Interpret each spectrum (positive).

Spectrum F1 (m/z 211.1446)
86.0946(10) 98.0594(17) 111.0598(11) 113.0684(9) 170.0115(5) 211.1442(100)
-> Likely formula C11H18N2O2 ([M+H]+, ion C11H19N2O2+). Retention time: 6.3 min.

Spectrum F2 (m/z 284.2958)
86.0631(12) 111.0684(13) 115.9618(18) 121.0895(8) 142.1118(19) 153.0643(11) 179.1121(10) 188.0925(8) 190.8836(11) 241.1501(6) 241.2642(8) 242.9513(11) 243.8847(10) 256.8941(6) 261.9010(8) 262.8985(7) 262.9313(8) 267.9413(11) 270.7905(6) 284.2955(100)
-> Best ion formula, uncertain: C18H38NO+. This scan alone may not settle the call. Retention time: 7.0 min.

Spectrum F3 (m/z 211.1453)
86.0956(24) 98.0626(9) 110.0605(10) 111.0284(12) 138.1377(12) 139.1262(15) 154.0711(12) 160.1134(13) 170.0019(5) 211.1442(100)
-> Best ion formula, uncertain: C11H19N2O2+. This scan alone may not settle the call. Retention time: 5.9 min.

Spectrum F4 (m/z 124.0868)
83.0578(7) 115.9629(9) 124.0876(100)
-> Composition C6H10N3+; not identified further. This scan alone may not settle the call. Retention time: 6.3 min.

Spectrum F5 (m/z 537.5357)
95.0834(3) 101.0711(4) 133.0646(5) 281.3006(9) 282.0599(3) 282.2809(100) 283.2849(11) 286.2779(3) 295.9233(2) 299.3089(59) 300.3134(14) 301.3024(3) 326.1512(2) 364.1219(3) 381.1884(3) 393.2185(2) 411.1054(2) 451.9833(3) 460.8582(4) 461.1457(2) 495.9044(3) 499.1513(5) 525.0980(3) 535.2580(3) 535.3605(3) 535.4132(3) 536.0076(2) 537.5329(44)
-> [M+H]+ of C34H68N2O2; a weak lead is N-[2-(hexadecanoylamino)ethyl]hexadecanamide, CCCCCCCCCCCCCCCC(=O)NCCNC(=O)CCCCCCCCCCCCCCC or something close to it. Likely class: Fatty Acyls. This scan alone may not settle the call. Retention time: 7.1 min.
Peak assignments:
101.0711: C4H9N2O+
133.0646: C9H9O+
282.2809: C18H36NO+
299.3089: C18H39N2O+
537.5329: C34H69N2O2+ (precursor)
Ranked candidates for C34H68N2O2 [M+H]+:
N-[2-(hexadecanoylamino)ethyl]hexadecanamide, CCCCCCCCCCCCCCCC(=O)NCCNC(=O)CCCCCCCCCCCCCCC 67%
other 33%

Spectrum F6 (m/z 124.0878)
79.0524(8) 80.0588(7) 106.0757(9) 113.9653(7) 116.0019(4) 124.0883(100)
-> Best ion formula, uncertain: C6H10N3+. This scan alone may not settle the call. Retention time: 6.4 min.

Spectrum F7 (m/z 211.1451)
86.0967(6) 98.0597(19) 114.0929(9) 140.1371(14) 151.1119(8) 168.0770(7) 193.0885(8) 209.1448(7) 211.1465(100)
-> Likely formula C11H18N2O2 ([M+H]+, ion C11H19N2O2+). Retention time: 6.9 min.
Peak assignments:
86.0967: C5H12N+
98.0597: C5H8NO+
114.0929: C6H12NO+
151.1119: C10H15O+
Ranked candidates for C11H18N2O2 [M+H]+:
Cyclo(proline-leucine), CC(C)CC1NC(=O)C2CCCN2C1=O 35%
other 65%

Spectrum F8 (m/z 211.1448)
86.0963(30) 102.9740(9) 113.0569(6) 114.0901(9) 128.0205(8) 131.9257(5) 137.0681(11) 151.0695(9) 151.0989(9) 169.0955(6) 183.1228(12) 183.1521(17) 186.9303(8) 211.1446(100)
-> Likely formula C11H18N2O2 ([M+H]+, ion C11H19N2O2+). Retention time: 5.7 min.

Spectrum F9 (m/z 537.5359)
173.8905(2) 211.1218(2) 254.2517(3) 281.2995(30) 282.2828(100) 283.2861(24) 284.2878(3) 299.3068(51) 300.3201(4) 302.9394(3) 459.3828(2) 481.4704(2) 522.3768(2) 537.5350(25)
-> Best ion formula, uncertain: C34H69N2O2+. This scan alone may not settle the call. Some main peaks are unassigned, so the spectrum may be mixed. Retention time: 7.2 min.

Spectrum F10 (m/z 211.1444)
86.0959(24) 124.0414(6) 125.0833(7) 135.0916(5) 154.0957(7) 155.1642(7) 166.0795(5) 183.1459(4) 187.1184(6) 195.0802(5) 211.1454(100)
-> Likely formula C11H18N2O2 ([M+H]+, ion C11H19N2O2+). Retention time: 6.8 min.

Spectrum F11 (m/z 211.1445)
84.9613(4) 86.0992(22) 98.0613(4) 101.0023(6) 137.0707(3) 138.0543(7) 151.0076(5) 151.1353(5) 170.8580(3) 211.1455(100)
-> Best ion formula, uncertain: C11H19N2O2+. Retention time: 5.8 min.

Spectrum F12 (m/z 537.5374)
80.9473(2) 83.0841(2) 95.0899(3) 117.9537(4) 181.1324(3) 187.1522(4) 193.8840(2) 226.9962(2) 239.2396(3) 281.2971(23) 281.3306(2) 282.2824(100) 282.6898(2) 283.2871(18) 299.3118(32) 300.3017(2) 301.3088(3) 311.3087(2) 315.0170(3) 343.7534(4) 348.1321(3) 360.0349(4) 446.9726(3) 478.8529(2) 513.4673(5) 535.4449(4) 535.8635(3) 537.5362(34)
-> Composition C34H69N2O2+; not identified further. This scan alone may not settle the call. Some main peaks are unassigned, so the spectrum may be mixed. Retention time: 7.2 min.

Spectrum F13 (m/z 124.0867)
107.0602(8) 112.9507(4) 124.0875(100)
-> Likely formula C6H9N3 ([M+H]+, ion C6H10N3+). This scan alone may not settle the call. Retention time: 7.0 min.
Peak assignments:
107.0602: C6H7N2+
124.0875: C6H10N3+ (precursor)
Ranked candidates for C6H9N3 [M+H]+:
3,5-Dimethylpyrazin-2-amine, Cc1cnc(N)c(C)n1 25%
5-isocyano-3-methyl-1,4,5,6-tetrahydropyridazine, [C-]#[N+]C1CNN=C(C)C1 8%
other 67%

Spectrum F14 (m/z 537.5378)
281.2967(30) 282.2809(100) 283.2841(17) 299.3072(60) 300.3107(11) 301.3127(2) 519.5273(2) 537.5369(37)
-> [M+H]+ of C34H68N2O2; a weak lead is N-[2-(hexadecanoylamino)ethyl]hexadecanamide, CCCCCCCCCCCCCCCC(=O)NCCNC(=O)CCCCCCCCCCCCCCC or something close to it. Likely class: Fatty Acyls. Retention time: 7.3 min.
Peak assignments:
281.2967: C18H37N2+
282.2809: C18H36NO+
299.3072: C18H39N2O+
537.5369: C34H69N2O2+ (precursor)
Ranked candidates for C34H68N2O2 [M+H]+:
N-[2-(hexadecanoylamino)ethyl]hexadecanamide, CCCCCCCCCCCCCCCC(=O)NCCNC(=O)CCCCCCCCCCCCCCC 68%
other 32%

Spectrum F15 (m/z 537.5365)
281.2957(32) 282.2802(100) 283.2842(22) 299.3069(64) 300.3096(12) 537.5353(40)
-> [M+H]+ of C34H68N2O2; a weak lead is N-[2-(hexadecanoylamino)ethyl]hexadecanamide, CCCCCCCCCCCCCCCC(=O)NCCNC(=O)CCCCCCCCCCCCCCC or something close to it. Likely class: Fatty Acyls. Retention time: 7.3 min.
Peak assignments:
281.2957: C18H37N2+
282.2802: C18H36NO+
299.3069: C18H39N2O+
537.5353: C34H69N2O2+ (precursor)
Ranked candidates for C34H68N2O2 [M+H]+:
N-[2-(hexadecanoylamino)ethyl]hexadecanamide, CCCCCCCCCCCCCCCC(=O)NCCNC(=O)CCCCCCCCCCCCCCC 68%
other 32%

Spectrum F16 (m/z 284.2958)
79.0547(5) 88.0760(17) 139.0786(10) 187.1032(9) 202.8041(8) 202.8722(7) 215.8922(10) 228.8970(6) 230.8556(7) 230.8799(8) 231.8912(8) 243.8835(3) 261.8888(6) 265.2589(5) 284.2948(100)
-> Best ion formula, uncertain: C18H38NO+. Retention time: 7.0 min.

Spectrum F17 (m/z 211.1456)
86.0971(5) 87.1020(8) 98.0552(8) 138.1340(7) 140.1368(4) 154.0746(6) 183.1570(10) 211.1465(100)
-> Best ion formula, uncertain: C11H19N2O2+. This scan alone may not settle the call. Retention time: 5.8 min.

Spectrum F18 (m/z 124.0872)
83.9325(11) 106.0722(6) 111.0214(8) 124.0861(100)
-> Best ion formula, uncertain: C6H10N3+. Retention time: 6.6 min.

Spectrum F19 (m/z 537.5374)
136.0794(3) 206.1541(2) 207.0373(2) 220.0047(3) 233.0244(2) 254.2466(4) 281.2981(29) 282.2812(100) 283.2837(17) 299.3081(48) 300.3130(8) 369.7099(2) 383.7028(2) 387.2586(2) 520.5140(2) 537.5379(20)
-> [M+H]+ of C34H68N2O2; a weak lead is N-[2-(hexadecanoylamino)ethyl]hexadecanamide, CCCCCCCCCCCCCCCC(=O)NCCNC(=O)CCCCCCCCCCCCCCC or something close to it. Likely class: Fatty Acyls. Retention time: 7.2 min.
Peak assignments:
281.2981: C18H37N2+
282.2812: C18H36NO+
299.3081: C18H39N2O+
537.5379: C34H69N2O2+ (precursor)
Ranked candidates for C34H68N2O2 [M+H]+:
N-[2-(hexadecanoylamino)ethyl]hexadecanamide, CCCCCCCCCCCCCCCC(=O)NCCNC(=O)CCCCCCCCCCCCCCC 66%
other 34%

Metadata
Organism listed for the study: Homo sapiens
MS platform: maXis
Setting: aerobic
Material: culture supernatant
Method: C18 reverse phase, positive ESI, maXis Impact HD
Extract: SPE, 100% methanol elution
Strain: Lactobacillus crispatus EX849587VC01
Medium: brain heart infusion broth
Project: HMP cultures full set
Accession: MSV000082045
